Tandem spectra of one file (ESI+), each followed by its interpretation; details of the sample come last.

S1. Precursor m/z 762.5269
strong (>30%): 184.0730 [C5H15NO4P+]
medium (5-30%): 86.0968 [C5H12N+] 762.5259 [C40H77NO10P+ precursor]
weak (<5%): 124.9999 [C2H6O4P+]
C40H77NO10P+; most likely C40H77NO10P as [M]+. No structure assigned. Likely class: Glycerophospholipids. Retention time: 725 s. CE 30.

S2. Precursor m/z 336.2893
strong (>30%): 95.0859 [C7H11+] 81.0704 [C6H9+] 121.1014 [C9H13+] 93.0704 [C7H9+] 67.0549 [C5H7+] 119.0859 [C9H11+] 107.0857 [C8H11+] 133.1013 [C10H13+] 135.1167 [C10H15+] 147.1168 [C11H15+ loss of C10H23NO2] 109.1015 [C8H13+] 105.0701 [C8H9+] 69.0705 [C5H9+] 79.0547 [C6H7+] 245.2257 91.0546 [C7H7+] 83.0861 [C6H11+] 269.2249 287.2356
medium (5-30%): 161.1323 [C12H17+ loss of C9H21NO2] 161.0960 [C11H13O+ loss of C10H25NO] 171.1159
A weak lead: FA 20:4 methyl ester, C21H34O2, [M+NH4]+. Retention time: 723 s. CE 30.

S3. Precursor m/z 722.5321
strong (>30%): 184.0730 [C5H15NO4P+]
medium (5-30%): 722.5319 [C38H77NO9P+ precursor] 86.0969 [C5H12N+]
weak (<5%): 124.9999
A weak lead: PC 30:0;O, C38H76NO9P, [M+H]+. Retention time: 728 s. CE 30.

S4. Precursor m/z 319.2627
strong (>30%): 319.2626 [C21H35O2+ precursor]
medium (5-30%): 121.1013 [C9H13+ loss of C12H22O2] 95.0859 [C7H11+] 287.2362 81.0704 [C6H9+] 93.0702 [C7H9+] 245.2254 119.0857 [C9H11+] 67.0549 [C5H7+] 107.0857 [C8H11+] 133.1010 [C10H13+ loss of C11H22O2] 161.1321 [C12H17+ loss of C9H18O2] 147.1166 [C11H15+ loss of C10H20O2] 269.2263 [C20H29+ loss of CH6O2] 135.1166 [C10H15+ loss of C11H20O2] 177.1640 [C13H21+ loss of C8H14O2] 91.0549 [C7H7+] 203.1789 [C15H23+ loss of C6H12O2] 109.1014 [C8H13+] 163.1473 105.0704 [C8H9+] 72.0726
A weak lead: FA 20:3;O methyl ester, C21H36O3, [M+H-H2O]+. Retention time: 725 s. CE 30.

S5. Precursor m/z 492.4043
strong (>30%): 102.1281 [C6H16N+]
medium (5-30%): 60.0815 [C3H10N+]
weak (<5%): 266.2828
Ion formula probably C30H54NO4+. Retention time: 713 s. CE 30.

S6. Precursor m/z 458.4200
strong (>30%): 88.1126 [C5H14N+]
Ion formula probably C27H56NO4+. A better scan would help confirm this. Retention time: 716 s. CE 30.

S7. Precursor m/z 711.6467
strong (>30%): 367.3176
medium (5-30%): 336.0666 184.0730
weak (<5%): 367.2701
Ion formula probably C42H88NaO6+. This ion alone may not settle the call. Retention time: 721 s. CE 30.

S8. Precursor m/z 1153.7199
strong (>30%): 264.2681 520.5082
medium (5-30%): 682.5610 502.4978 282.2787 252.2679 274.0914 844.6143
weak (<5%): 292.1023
The ion is C57H105N2O21+. Retention time: 720 s. CE 30.

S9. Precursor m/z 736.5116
strong (>30%): 184.0731 [C5H15NO4P+]
medium (5-30%): 736.5103 [C38H75NO10P+ precursor] 86.0969 [C5H12N+]
weak (<5%): 124.9998
A weak lead: PC 30:1;O2, C38H74NO10P, [M+H]+. Retention time: 715 s. CE 30.

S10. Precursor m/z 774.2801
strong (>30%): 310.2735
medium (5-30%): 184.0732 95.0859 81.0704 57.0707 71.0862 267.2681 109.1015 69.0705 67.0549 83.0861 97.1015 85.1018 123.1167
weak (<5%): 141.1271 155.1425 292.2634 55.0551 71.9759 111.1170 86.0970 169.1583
Fragments with one fitting formula: 123.1167 C9H15+, 109.1015 C8H13+, 97.1015 C7H13+, 95.0859 C7H11+, 85.1018 C6H13+, 83.0861 C6H11+, 81.0704 C6H9+. No formula scored well. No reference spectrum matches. Retention time: 730 s. CE 30.

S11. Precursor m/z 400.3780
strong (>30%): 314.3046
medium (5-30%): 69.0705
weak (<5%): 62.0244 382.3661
The ion is C24H50NO3+. Retention time: 729 s. CE 30.

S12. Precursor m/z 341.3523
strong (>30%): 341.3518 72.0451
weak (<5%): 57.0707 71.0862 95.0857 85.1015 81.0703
Fragments with one fitting formula: 95.0857 C7H11+, 71.0862 C5H11+. No formula scored well. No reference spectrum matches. Retention time: 713 s. CE 30.

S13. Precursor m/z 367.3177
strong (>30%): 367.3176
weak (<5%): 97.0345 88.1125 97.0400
The ion is C21H44NaO3+. This ion alone may not settle the call. Retention time: 728 s. CE 30.

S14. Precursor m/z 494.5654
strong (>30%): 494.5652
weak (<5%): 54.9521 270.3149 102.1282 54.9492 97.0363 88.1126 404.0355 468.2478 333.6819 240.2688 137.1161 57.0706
Fragments with one fitting formula: 102.1282 C6H16N+, 88.1126 C5H14N+. No formula scored well. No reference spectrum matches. Retention time: 730 s. CE 30.

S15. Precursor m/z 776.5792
strong (>30%): 184.0730 [C5H15NO4P+]
medium (5-30%): 86.0970 [C5H12N+] 776.5789 [C42H83NO9P+ precursor]
weak (<5%): 476.0306 60.0816 125.0003
C42H83NO9P+; most likely C42H82NO9P as [M+H]+. No structure assigned. Likely class: Glycerophospholipids. Retention time: 726 s. CE 30.

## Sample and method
Organism or sample type: Mus musculus
Mass spectrometer: Thermo Q Exactive Plus Orbitrap
Time: 48 hours after transfection
Method: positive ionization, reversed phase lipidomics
Material: Neuro2A cells
Strain: N2A Piezo1 knockout cell line
This injection: chromatography: Reversed phase; Agilent InfinityLab Poroshell 120 EC-C18 (100 x 3mm,2.7um)
Dataset: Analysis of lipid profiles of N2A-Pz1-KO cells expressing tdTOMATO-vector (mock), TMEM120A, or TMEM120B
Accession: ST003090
